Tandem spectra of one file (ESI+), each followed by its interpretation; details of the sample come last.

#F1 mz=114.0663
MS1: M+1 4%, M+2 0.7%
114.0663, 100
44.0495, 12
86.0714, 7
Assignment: [M+H]+ of C4H7N3O, probably Creatinine, CN1CC(=O)NC1=N. Estimated probability 0.85. tR 10.0 min. CE 35.
Chance of each structure for C4H7N3O [M+H]+: Creatinine, CN1CC(=O)NC1=N (0.85) | none of these (0.15)
Peak assignments: 44.0495 = C2H6N+ loss of C2H2N2O | 86.0714 = C3H8N3+ loss of CO | 114.0663 = precursor

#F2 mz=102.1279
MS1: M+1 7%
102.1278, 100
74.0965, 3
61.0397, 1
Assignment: Likely formula C6H15N ([M+H]+, ion C6H16N+). A better scan would help confirm this. Estimated probability 0.76. tR 10.0 min. CE 35.
Chance of each structure for C6H15N [M+H]+: Triethylamine, CCN(CC)CC (0.37) | hexylamine, CCCCCCN (0.12) | 1,3-Dimethylbutylamine, CC(C)CC(C)N (0.03) | none of these (0.48)
Peak assignments: 74.0965 = C4H12N+ loss of C2H4 | 102.1278 = precursor

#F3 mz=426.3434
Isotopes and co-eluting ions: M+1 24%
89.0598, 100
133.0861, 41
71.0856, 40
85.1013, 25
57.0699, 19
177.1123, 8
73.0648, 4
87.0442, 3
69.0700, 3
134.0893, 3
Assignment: [M+NH4]+ of C21H44O7; a weak lead is CCCCCCCCCOCCOCCOCCOCCOCCOCCO or something close to it. Estimated probability 0.52. tR 9.9 min. CE 35.
Chance of each structure for C21H44O7 [M+NH4]+: CCCCCCCCCOCCOCCOCCOCCOCCOCCO (0.37) | CC(C)CCCCCCOCCOCCOCCOCCOCCOCCO (in silico) (0.04) | none of these (0.59)
Peak assignments: 57.0699 = C4H9+ | 71.0856 = C5H11+ | 85.1013 = C6H13+ | 89.0598 = C4H9O2+ | 133.0861 = C6H13O3+ | 177.1123 = C8H17O4+

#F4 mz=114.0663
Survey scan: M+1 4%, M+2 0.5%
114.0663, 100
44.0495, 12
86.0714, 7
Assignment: [M+H]+ of C4H7N3O, probably Creatinine, CN1CC(=O)NC1=N. Estimated probability 0.85. tR 9.9 min. CE 35.
Chance of each structure for C4H7N3O [M+H]+: Creatinine, CN1CC(=O)NC1=N (0.85) | none of these (0.15)
Peak assignments: 44.0495 = C2H6N+ loss of C2H2N2O | 86.0714 = C3H8N3+ loss of CO | 114.0663 = precursor

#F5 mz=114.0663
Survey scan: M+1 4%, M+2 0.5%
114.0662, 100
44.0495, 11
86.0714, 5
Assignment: [M+H]+ of C4H7N3O, probably Creatinine, CN1CC(=O)NC1=N. Estimated probability 0.85. tR 9.9 min. CE 35.
Chance of each structure for C4H7N3O [M+H]+: Creatinine, CN1CC(=O)NC1=N (0.85) | none of these (0.15)
Peak assignments: 44.0495 = C2H6N+ loss of C2H2N2O | 86.0714 = C3H8N3+ loss of CO | 114.0662 = precursor

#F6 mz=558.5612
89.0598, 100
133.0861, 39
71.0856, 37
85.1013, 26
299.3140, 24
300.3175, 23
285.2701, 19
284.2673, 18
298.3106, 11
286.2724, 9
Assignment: Low-mass fragments fit 133.0861 C6H13O3+, 89.0598 C4H9O2+, 85.1013 C6H13+, 71.0856 C5H11+. Commonly read as 133.0861 (polyethylene glycol unit), 89.0598 (polyethylene glycol unit), though other structures fit. The spectrum may be mixed. tR 10.0 min. CE 35.

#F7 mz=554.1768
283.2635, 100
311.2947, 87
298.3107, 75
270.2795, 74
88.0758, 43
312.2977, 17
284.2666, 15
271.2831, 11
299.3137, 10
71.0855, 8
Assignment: Reads as siloxane background ion. A better scan would help confirm this. Estimated probability 0.93. The spectrum may be mixed. tR 9.9 min. CE 35.

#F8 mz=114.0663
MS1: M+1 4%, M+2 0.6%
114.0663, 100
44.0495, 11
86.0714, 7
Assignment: [M+H]+ of C4H7N3O, probably Creatinine, CN1CC(=O)NC1=N. Estimated probability 0.84. tR 9.9 min. CE 35.
Chance of each structure for C4H7N3O [M+H]+: Creatinine, CN1CC(=O)NC1=N (0.84) | none of these (0.16)
Peak assignments: 44.0495 = C2H6N+ loss of C2H2N2O | 86.0714 = C3H8N3+ loss of CO | 114.0663 = precursor

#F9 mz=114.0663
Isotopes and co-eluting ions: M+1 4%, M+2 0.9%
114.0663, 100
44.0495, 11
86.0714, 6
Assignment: [M+H]+ of C4H7N3O, probably Creatinine, CN1CC(=O)NC1=N. Estimated probability 0.85. tR 10.0 min. CE 35.
Chance of each structure for C4H7N3O [M+H]+: Creatinine, CN1CC(=O)NC1=N (0.85) | none of these (0.15)
Peak assignments: 44.0495 = C2H6N+ loss of C2H2N2O | 86.0714 = C3H8N3+ loss of CO | 114.0663 = precursor

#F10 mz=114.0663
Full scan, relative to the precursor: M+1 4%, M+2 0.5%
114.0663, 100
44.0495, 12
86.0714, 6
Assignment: [M+H]+ of C4H7N3O, probably Creatinine, CN1CC(=O)NC1=N. Estimated probability 0.85. tR 10.1 min. CE 35.
Chance of each structure for C4H7N3O [M+H]+: Creatinine, CN1CC(=O)NC1=N (0.85) | none of these (0.15)
Peak assignments: 44.0495 = C2H6N+ loss of C2H2N2O | 86.0714 = C3H8N3+ loss of CO | 114.0663 = precursor

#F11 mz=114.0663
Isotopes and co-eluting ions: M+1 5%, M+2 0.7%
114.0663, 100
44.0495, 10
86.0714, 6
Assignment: [M+H]+ of C4H7N3O, probably Creatinine, CN1CC(=O)NC1=N. Estimated probability 0.85. tR 9.9 min. CE 35.
Chance of each structure for C4H7N3O [M+H]+: Creatinine, CN1CC(=O)NC1=N (0.85) | none of these (0.15)
Peak assignments: 44.0495 = C2H6N+ loss of C2H2N2O | 86.0714 = C3H8N3+ loss of CO | 114.0663 = precursor

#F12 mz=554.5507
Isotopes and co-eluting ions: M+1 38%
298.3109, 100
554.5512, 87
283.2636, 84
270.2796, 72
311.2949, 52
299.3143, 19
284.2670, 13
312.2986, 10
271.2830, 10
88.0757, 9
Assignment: Best ion formula, uncertain: C35H72NO3+. A better scan would help confirm this. Estimated probability 0.79. tR 10.0 min. CE 35.
Peak assignments: 270.2796 = C17H36NO+ | 283.2636 = C18H35O2+ | 298.3109 = C19H40NO+ | 311.2949 = C20H39O2+ | 554.5512 = precursor

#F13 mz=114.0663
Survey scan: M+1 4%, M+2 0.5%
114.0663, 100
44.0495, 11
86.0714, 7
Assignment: [M+H]+ of C4H7N3O, probably Creatinine, CN1CC(=O)NC1=N. Estimated probability 0.84. tR 10.0 min. CE 35.
Chance of each structure for C4H7N3O [M+H]+: Creatinine, CN1CC(=O)NC1=N (0.84) | none of these (0.16)
Peak assignments: 44.0495 = C2H6N+ loss of C2H2N2O | 86.0714 = C3H8N3+ loss of CO | 114.0663 = precursor

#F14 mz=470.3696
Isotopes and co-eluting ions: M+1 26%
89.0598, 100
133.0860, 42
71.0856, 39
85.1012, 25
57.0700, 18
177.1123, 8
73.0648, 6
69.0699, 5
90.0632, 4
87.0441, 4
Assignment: [M+NH4]+ of C23H48O8; a weak lead is CCCCCCCCCOCCOCCOCCOCCOCCOCCOCCO or something close to it. Estimated probability 0.52. tR 9.9 min. CE 35.
Chance of each structure for C23H48O8 [M+NH4]+: CCCCCCCCCOCCOCCOCCOCCOCCOCCOCCO (0.41) | CCC(C)CCCCCOCCOCCOCCOCCOCCOCCOCCO (in silico) (0.03) | CC(C)CCCCCCOCCOCCOCCOCCOCCOCCOCCO (in silico) (0.03) | none of these (0.53)
Peak assignments: 57.0700 = C4H9+ | 69.0699 = C5H9+ | 71.0856 = C5H11+ | 73.0648 = C4H9O+ | 85.1012 = C6H13+ | 89.0598 = C4H9O2+ | 133.0860 = C6H13O3+ | 177.1123 = C8H17O4+

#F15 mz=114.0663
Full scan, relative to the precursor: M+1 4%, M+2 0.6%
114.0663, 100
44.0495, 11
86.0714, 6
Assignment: [M+H]+ of C4H7N3O, probably Creatinine, CN1CC(=O)NC1=N. Estimated probability 0.85. tR 10.0 min. CE 35.
Chance of each structure for C4H7N3O [M+H]+: Creatinine, CN1CC(=O)NC1=N (0.85) | none of these (0.15)
Peak assignments: 44.0495 = C2H6N+ loss of C2H2N2O | 86.0714 = C3H8N3+ loss of CO | 114.0663 = precursor

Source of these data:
Instrument: Thermo Orbitrap Exploris 480
This injection: run type: pooled QC; sample source: Solvent Mixture; chromatography: Reversed phase; ACQUITY UPLC HSS C18 (100 x 2.1mm,1.8um); material: Urine
Data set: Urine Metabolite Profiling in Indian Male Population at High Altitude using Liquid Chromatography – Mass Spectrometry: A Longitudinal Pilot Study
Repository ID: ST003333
